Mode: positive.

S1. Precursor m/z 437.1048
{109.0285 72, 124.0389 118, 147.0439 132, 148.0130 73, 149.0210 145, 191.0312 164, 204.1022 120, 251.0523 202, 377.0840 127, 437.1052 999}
Mass differences fit C2H4O2 to 377.0840. Fragments with one fitting formula: 124.0389 C6H6NO2+, 109.0285 C6H5O2+. No confident formula. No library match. tR 3.6 min.

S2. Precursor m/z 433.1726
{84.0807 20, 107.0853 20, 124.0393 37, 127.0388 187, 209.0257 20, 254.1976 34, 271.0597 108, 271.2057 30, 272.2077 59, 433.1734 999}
Ion formula probably C23H26N2NaO5+. A better scan would help confirm this. Confidence 0.69. tR 3.6 min.
Fragment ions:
- 84.0807 = C5H10N+
- 107.0853 = C8H11+
- 124.0393 = C6H6NO2+
- 127.0388 = C6H7O3+
- 271.0597 = C15H11O5+
- 433.1734 = C23H26N2NaO5+ (precursor)

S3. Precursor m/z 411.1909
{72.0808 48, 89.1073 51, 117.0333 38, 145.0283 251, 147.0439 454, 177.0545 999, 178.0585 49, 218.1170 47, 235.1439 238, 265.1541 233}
Likely COc1cc(C=CC(=O)NCCCCNC(=O)C=Cc2ccc(O)cc2)ccc1O (C23H26N2O5, [M+H]+). Likely class: Cinnamic acids and derivatives. Confidence 0.73. tR 3.6 min.
Fragment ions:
- 72.0808 = C4H10N+
- 89.1073 = C4H13N2+
- 145.0283 = C9H5O2+
- 147.0439 = C9H7O2+ coumaroyl acylium
- 177.0545 = C10H9O3+ feruloyl acylium
- 218.1170 = C13H16NO2+ from *CCCCNC(=O)C=Cc1ccc(O)cc1
- 235.1439 = C13H19N2O2+ from *NCCCCNC(=O)C=Cc1ccc(O)cc1
- 265.1541 = C14H21N2O3+
Possible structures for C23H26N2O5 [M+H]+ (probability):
- COc1cc(C=CC(=O)NCCCCNC(=O)C=Cc2ccc(O)cc2)ccc1O: 73%
- Coumaroyl feruloylputrescine, COc1cc(C=CC(=O)N(CCCCN)C(=O)C=Cc2ccc(O)cc2)ccc1O: 4%
- none of these: 23%

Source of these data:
Source given for the study: C57BL/6N
Acquired on: Q Exactive
Study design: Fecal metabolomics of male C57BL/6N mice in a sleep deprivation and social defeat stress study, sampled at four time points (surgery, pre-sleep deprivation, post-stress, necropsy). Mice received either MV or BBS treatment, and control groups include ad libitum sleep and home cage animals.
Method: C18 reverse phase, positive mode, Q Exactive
Material: control food
Latitude and longitude as deposited: 42.06 N, 87.67 W
Extract: methanol-water (1:1)
Time: post stress
Dataset: ONR Primary - Stool
